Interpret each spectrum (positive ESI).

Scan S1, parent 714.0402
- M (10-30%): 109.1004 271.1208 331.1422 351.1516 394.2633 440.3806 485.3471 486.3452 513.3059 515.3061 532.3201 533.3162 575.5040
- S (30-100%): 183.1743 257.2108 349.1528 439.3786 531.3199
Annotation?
No formula scored well. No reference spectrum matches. Eluted at 10.4 min.

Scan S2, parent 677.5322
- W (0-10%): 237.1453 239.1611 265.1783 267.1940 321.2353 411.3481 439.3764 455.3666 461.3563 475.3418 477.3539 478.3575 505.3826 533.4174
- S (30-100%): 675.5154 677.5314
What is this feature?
Best ion formula, uncertain: C39H74NaO7+. Eluted at 11.6 min.

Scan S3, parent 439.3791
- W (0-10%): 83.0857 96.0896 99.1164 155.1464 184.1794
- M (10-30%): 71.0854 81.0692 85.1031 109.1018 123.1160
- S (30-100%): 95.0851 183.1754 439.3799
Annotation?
Fragments with one fitting formula: 109.1018 C8H13+, 95.0851 C7H11+, 83.0857 C6H11+, 81.0692 C6H9+, 71.0854 C5H11+. No formula scored well. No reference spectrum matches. Eluted at 10.4 min.

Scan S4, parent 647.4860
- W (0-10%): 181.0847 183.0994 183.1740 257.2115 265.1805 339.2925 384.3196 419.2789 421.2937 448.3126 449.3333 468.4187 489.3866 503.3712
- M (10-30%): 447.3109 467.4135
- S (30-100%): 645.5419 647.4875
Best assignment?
Composition C37H68NaO7+; not identified further. This scan alone may not settle the call. Eluted at 11.5 min.

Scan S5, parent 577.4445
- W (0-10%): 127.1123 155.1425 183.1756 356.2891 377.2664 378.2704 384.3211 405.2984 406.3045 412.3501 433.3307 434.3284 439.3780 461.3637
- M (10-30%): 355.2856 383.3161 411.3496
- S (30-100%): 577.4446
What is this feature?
Composition C33H62NaO6+; not identified further. Likely class: Glycerolipids. Eluted at 11.7 min.
Peaks:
  127.1123: C8H15O+
  155.1425: C10H19O+
  355.2856: C21H39O4+
  377.2664: C21H38NaO4+
  383.3161: C23H43O4+ loss of C10H19NaO2
  405.2984: C23H42NaO4+ loss of C10H20O2
  433.3307: C25H46NaO4+ loss of C8H16O2
  439.3780: C27H51O4+ loss of C6H11NaO2
  577.4446: precursor

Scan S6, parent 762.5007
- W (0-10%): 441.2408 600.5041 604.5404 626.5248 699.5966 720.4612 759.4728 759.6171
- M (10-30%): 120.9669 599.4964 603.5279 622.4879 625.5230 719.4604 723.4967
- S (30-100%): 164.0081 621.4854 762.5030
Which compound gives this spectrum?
Likely formula C41H74NO8P ([M+Na]+, ion C41H74NNaO8P+). Likely class: Glycerophospholipids. Eluted at 13.1 min.
Peaks:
  164.0081: C2H8NNaO4P+
  441.2408: C23H38O6P+
  621.4854: C39H66NaO4+ loss of C2H8NO4P
  719.4604: C39H69NaO8P+ loss of C2H5N
  762.5030: precursor

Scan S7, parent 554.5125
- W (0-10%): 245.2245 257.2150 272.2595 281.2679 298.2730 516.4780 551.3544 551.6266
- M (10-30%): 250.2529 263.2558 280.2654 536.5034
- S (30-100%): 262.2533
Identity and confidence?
A weak lead: Cer 34:1;O3, C34H67NO4, [M+H]+. Eluted at 10.7 min.
Peaks:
  250.2529: C17H32N+
  262.2533: C18H32N+
  272.2595: C16H34NO2+
  298.2730: C18H36NO2+
  536.5034: C34H66NO3+ loss of H2O

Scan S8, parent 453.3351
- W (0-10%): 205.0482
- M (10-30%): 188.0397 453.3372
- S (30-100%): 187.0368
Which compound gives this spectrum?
Best ion formula, uncertain: C28H46NaO3+. Eluted at 10.7 min.
Peaks:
  187.0368: C9H8NaO3+
  453.3372: precursor
Candidates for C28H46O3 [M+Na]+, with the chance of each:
  Cc1c(O)cc2c(c1C=O)OC(C)(CCCC(C)CCCC(C)CCCC(C)C)CC2 0.11
  Cc1cc(O)c(C=O)c2c1OC(C)(CCCC(C)CCCC(C)CCCC(C)C)CC2 0.10
  CC(=O)c1c(O)ccc2c1OC(C)(CCCC(C)CCCC(C)CCCC(C)C)CC2 0.06
  CC(=O)c1cc2c(cc1O)OC(C)(CCCC(C)CCCC(C)CCCC(C)C)CC2 0.04
  not listed 0.69

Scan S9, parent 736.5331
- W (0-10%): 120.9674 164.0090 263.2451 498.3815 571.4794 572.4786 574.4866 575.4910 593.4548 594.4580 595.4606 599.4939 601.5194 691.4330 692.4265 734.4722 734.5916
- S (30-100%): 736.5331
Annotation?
Composition C40H75NNaO9+; not identified further. This ion alone may not settle the call. Eluted at 10.0 min.

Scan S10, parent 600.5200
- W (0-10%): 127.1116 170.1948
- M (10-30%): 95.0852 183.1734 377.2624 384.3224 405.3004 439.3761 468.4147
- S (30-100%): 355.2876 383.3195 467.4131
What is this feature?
Composition C35H70NO6+; not identified further. Eluted at 12.4 min.

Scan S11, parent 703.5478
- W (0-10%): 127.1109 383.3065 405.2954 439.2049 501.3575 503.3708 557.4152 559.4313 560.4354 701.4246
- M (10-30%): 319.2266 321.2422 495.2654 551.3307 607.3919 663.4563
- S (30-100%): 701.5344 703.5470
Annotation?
Candidate ion formulas, none certain: C38H75N2O9+ (score 0.18, explains 53%). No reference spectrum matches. Eluted at 11.8 min.

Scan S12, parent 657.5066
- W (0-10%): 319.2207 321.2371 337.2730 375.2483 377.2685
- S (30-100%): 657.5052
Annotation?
Composition C39H70NaO6+; not identified further. This scan alone may not settle the call. Eluted at 11.2 min.

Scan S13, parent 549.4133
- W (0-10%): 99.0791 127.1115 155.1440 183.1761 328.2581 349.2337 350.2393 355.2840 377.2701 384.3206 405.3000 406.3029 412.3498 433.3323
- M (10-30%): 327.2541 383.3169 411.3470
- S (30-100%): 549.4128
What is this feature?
Likely formula C31H58O6 ([M+Na]+, ion C31H58NaO6+). Likely class: Glycerolipids. This scan alone may not settle the call. Eluted at 11.2 min.
Peaks:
  127.1115: C8H15O+
  155.1440: C10H19O+
  327.2541: C19H35O4+
  349.2337: C19H34NaO4+
  355.2840: C21H39O4+ loss of C10H19NaO2
  383.3169: C23H43O4+ loss of C8H15NaO2
  411.3470: C25H47O4+ loss of C6H11NaO2
  549.4128: precursor

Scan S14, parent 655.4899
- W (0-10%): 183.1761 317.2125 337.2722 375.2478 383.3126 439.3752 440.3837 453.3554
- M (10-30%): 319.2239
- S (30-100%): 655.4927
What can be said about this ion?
Likely formula C39H68O6 ([M+Na]+, ion C39H68NaO6+). Eluted at 10.8 min.
Peaks:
  317.2125: C20H29O3+
  319.2239: C18H32NaO3+
  337.2722: C19H38NaO3+
  383.3126: C21H44NaO4+
  439.3752: C25H52NaO4+
  453.3554: C25H50NaO5+
  655.4927: precursor

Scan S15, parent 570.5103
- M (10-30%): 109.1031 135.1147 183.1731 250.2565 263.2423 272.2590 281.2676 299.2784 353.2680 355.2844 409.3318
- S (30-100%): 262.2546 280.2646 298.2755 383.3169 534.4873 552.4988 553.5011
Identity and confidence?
Precursor loses H2O to 552.4988, 2 H2O to 534.4873. No formula scored well. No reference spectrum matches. Eluted at 10.3 min.

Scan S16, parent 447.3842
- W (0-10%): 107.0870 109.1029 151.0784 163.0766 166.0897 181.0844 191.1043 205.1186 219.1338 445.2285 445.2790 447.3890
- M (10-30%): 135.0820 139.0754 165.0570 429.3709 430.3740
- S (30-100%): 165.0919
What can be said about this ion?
Best ion formula, uncertain: C29H51O3+. This ion alone may not settle the call. Eluted at 10.7 min.
Peaks:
  139.0754: C8H11O2+
  165.0919: C10H13O2+
  429.3709: C29H49O2+ loss of H2O

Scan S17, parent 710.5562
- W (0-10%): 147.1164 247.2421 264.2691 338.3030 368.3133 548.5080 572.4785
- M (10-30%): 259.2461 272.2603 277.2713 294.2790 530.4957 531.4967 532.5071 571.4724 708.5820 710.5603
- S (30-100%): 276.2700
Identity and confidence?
Composition C41H76NO8+; not identified further. Eluted at 10.2 min.

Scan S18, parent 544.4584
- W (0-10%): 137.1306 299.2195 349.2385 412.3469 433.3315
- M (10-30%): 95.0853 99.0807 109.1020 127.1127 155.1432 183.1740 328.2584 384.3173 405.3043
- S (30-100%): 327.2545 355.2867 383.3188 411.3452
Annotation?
Best ion formula, uncertain: C31H62NO6+. Eluted at 11.2 min.
Peaks:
  95.0853: C7H11+
  99.0807: C6H11O+
  109.1020: C8H13+
  127.1127: C8H15O+
  155.1432: C10H19O+
  183.1740: C12H23O+
  327.2545: C19H35O4+
  411.3452: C25H47O4+ loss of C6H15NO2

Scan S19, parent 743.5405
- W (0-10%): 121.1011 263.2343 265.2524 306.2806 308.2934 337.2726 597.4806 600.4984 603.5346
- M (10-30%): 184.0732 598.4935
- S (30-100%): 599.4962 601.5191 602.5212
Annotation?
Best ion formula, uncertain: C41H77NO8P+. What was isolated is the M+1 isotope of that ion. Eluted at 10.2 min.

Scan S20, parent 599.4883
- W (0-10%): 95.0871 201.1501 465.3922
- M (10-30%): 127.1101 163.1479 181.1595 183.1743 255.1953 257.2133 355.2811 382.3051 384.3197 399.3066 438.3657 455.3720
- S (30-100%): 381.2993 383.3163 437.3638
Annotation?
Fragments with one fitting formula: 163.1479 C12H19+. No formula scored well. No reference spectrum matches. Eluted at 10.7 min.

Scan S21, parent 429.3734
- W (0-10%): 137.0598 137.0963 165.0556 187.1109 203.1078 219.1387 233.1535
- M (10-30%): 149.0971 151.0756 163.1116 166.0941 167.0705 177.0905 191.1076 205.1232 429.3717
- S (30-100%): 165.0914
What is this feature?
Best ion formula, uncertain: C29H49O2+. Eluted at 10.7 min.
Peaks:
  137.0598: C8H9O2+
  137.0963: C9H13O+
  149.0971: C10H13O+
  151.0756: C9H11O2+
  163.1116: C11H15O+
  165.0914: C10H13O2+
  177.0905: C11H13O2+
  187.1109: C13H15O+
  191.1076: C12H15O2+
  205.1232: C13H17O2+
  219.1387: C14H19O2+
  233.1535: C15H21O2+ loss of C14H28
  429.3717: precursor
Candidates, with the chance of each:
  Cc1c(C)c2c(c(C)c1O)C=CC(C)(CCCC(C)CCCC(C)CCCC(C)C)O2 as [M+H]+ 0.30
  Tocopherylquinone, CC1=C(C)C(=O)C(CCC(C)(O)CCCC(C)CCCC(C)CCCC(C)C)=C(C)C1=O as [M+H-H2O]+ 0.07
  not listed 0.63

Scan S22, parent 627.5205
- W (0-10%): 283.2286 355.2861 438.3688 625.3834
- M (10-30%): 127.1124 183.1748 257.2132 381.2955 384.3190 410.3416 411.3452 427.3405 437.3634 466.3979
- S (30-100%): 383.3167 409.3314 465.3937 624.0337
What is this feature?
Fragments with one fitting formula: 127.1124 C8H15O+. No formula scored well. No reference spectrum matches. Eluted at 11.1 min.

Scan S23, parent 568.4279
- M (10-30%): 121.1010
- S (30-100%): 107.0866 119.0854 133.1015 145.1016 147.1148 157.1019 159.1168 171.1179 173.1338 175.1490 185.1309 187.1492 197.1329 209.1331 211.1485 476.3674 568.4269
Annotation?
Fragments with one fitting formula: 159.1168 C12H15+, 157.1019 C12H13+, 145.1016 C11H13+, 133.1015 C10H13+, 121.1010 C9H13+, 119.0854 C9H11+. No formula scored well. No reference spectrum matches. Eluted at 9.7 min.

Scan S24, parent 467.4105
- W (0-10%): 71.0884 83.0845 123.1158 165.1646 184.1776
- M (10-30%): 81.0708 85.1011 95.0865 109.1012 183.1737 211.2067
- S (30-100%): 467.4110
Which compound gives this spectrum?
Fragments with one fitting formula: 109.1012 C8H13+, 85.1011 C6H13+. No formula scored well. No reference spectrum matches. Eluted at 10.8 min.

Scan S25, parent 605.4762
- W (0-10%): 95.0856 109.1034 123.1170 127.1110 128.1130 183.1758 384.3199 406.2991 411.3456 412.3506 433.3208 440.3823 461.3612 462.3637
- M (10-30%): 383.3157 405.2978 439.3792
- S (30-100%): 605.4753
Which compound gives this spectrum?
Best ion formula, uncertain: C35H66NaO6+. Eluted at 12.3 min.
Peaks:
  95.0856: C7H11+
  123.1170: C9H15+
  127.1110: C8H15O+
  383.3157: C23H43O4+
  405.2978: C23H42NaO4+
  439.3792: C27H51O4+ loss of C8H15NaO2
  461.3612: C27H50NaO4+ loss of C8H16O2
  605.4753: precursor

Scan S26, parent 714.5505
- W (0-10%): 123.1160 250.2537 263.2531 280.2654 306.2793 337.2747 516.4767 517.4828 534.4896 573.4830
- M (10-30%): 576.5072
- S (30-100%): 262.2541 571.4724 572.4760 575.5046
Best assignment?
A weak lead: HexCer 34:2;O3, C40H75NO9, [M+H]+. Eluted at 10.0 min.
Peaks:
  123.1160: C9H15+
  250.2537: C17H32N+
  262.2541: C18H32N+
  306.2793: C20H36NO+
  337.2747: C21H37O3+
  516.4767: C34H62NO2+ loss of C6H14O7
  534.4896: C34H64NO3+ loss of C6H12O6
  571.4724: C37H63O4+ loss of C3H13NO5
  575.5046: C37H67O4+ loss of C3H9NO5

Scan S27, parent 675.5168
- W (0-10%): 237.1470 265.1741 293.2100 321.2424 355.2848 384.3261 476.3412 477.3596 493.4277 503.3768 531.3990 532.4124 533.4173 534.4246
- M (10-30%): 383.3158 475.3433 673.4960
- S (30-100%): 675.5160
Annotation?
Best ion formula, uncertain: C39H72NaO7+. Likely class: Glycerolipids. This scan alone may not settle the call. Eluted at 11.6 min.
Peaks:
  237.1470: C12H22NaO3+
  321.2424: C20H33O3+
  355.2848: C21H39O4+
  383.3158: C23H43O4+
  477.3596: C29H49O5+ loss of C10H23NaO2
  533.4173: C31H58NaO5+ loss of C8H14O2
  675.5160: precursor

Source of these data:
Source given for the study: food fermentation metagenome
MS platform: maXis
Preparation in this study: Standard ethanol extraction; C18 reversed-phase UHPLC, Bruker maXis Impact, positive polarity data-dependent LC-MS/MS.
Sample: material: Tempeh_fermented_legume_product; method: maXis Impact, C18 RP-UHPLC, positive mode LC-MS/MS; food description: cooked chickpea/sunflower seed tempeh; extract: ethanol
Dataset: GFOP - Food - Plate4 fermented
MassIVE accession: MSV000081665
